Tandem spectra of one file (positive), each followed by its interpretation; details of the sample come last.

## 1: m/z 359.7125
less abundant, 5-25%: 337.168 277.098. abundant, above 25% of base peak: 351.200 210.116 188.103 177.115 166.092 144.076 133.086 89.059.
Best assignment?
Fragments with one fitting formula: 144.076 C5H10N3O2+, 133.086 C6H13O3+, 89.059 C4H9O2+. Often a marker: 133.086 (polyethylene glycol unit), 89.059 (polyethylene glycol unit); isomers are possible. No formula scored well. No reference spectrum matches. Retention 185 s.

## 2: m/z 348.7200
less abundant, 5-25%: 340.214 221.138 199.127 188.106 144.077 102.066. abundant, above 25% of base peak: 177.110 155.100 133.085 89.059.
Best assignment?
Fragments with one fitting formula: 144.077 C5H10N3O2+, 133.085 C6H13O3+, 102.066 C3H8N3O+, 89.059 C4H9O2+. Often a marker: 133.085 (polyethylene glycol unit), 89.059 (polyethylene glycol unit); isomers are possible. No formula scored well. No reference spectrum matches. Retention 185 s.

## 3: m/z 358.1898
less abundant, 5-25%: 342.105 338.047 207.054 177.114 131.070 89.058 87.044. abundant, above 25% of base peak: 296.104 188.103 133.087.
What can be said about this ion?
Fragments with one fitting formula: 131.070 C6H11O3+, 87.044 C4H7O2+. No formula scored well. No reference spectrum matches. Retention 187 s.

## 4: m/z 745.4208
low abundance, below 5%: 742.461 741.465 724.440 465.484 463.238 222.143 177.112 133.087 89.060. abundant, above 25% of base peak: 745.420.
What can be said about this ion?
Ion formula probably C32H66NaO17+. This scan alone may not settle the call. Retention 187 s.

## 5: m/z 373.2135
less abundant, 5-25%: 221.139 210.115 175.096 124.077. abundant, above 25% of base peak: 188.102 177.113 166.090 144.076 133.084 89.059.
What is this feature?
Reads as magnesium adduct ion (MgC11H33N4O8+). Retention 187 s.

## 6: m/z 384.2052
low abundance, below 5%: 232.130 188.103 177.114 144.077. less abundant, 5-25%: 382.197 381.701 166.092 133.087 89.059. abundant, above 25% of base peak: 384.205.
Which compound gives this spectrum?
Fragments with one fitting formula: 144.077 C5H10N3O2+, 89.059 C4H9O2+. Often a marker: 89.059 (polyethylene glycol unit); isomers are possible. No formula scored well. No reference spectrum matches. Retention 188 s.

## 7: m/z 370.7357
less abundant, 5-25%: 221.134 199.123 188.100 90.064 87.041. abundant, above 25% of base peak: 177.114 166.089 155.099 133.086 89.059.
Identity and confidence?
Fragments with one fitting formula: 133.086 C6H13O3+, 89.059 C4H9O2+. Often a marker: 133.086 (polyethylene glycol unit), 89.059 (polyethylene glycol unit); isomers are possible. No formula scored well. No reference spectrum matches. Retention 189 s.

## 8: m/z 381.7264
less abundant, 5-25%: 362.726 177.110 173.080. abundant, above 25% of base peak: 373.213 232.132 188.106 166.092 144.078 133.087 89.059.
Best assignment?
Fragments with one fitting formula: 173.080 C8H13O4+, 89.059 C4H9O2+. Often a marker: 89.059 (polyethylene glycol unit); isomers are possible. No formula scored well. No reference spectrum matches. Retention 189 s.

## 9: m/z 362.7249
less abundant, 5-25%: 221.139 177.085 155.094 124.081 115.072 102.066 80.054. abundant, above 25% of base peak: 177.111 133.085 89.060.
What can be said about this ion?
Fragments with one fitting formula: 133.085 C6H13O3+, 102.066 C3H8N3O+, 89.060 C4H9O2+. Often a marker: 133.085 (polyethylene glycol unit), 89.060 (polyethylene glycol unit); isomers are possible. No formula scored well. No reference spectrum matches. Retention 189 s.

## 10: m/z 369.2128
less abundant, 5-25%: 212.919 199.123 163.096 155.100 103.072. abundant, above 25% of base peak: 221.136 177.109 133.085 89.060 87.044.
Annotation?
Reads as magnesium adduct ion (MgC15H36NO5Cl+). Retention 190 s.

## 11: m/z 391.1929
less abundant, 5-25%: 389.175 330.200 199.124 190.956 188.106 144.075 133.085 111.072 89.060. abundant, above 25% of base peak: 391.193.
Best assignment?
Ion formula probably C16H32NaO9+. This ion alone may not settle the call. Retention 190 s.

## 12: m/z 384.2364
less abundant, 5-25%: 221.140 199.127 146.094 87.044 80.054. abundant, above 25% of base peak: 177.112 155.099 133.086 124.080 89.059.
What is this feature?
Ion formula probably C20H34NO6+. This scan alone may not settle the call. Retention 191 s.
Peak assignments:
221.140 = C13H19NO2+•
177.112 = C8H17O4+
133.086 = C6H13O3+
89.059 = C4H9O2+
87.044 = C4H7O2+

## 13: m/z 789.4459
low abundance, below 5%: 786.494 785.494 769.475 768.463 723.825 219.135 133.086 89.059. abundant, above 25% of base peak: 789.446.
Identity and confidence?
The ion is C34H70NaO18+. This ion alone may not settle the call. Retention 191 s.

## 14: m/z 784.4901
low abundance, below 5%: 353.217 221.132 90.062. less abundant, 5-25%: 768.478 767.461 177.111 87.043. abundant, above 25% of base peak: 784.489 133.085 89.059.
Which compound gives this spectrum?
Likely HO-PEG17-OH, OCCOCCOCCOCCOCCOCCOCCOCCOCCOCCOCCOCCOCCOCCOCCOCCOCCO (C34H70O18, [M+NH4]+). Retention 191 s.
Ranked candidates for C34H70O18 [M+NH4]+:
HO-PEG17-OH, OCCOCCOCCOCCOCCOCCOCCOCCOCCOCCOCCOCCOCCOCCOCCOCCOCCO: 0.77
something else: 0.23
Peak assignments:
784.489 = C34H74NO18+ (precursor)
767.461 = C34H71O18+ loss of NH3
353.217 = C16H33O8+ (*CCOCCOCCOCCOCCOCCOCCOCCO)
221.132 = C17H17+
177.111 = C8H17O4+ (*CCOCCOCCOCCO)
133.085 = C6H13O3+ (*CCOCCOCCO)
89.059 = C4H9O2+ (*CCOCCO)

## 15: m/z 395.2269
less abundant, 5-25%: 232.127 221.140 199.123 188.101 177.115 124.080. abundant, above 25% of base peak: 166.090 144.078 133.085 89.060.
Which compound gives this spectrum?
Ion formula probably C18H35O9+. This ion alone may not settle the call. Retention 193 s.
Peak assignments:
133.085 = C6H13O3+
89.060 = C4H9O2+

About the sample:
Species: Homo sapiens
Acquired on: maXis impact HD
Study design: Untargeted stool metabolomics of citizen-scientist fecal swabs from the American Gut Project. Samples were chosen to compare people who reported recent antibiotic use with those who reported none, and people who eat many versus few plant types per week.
Extract: 90% ethanol-water
Method: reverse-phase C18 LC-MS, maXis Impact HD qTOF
Material: stool (fecal swab)
Title: American Gut Phase 1 - Metabolomics
Tags: human, stool, fecal, metabolome
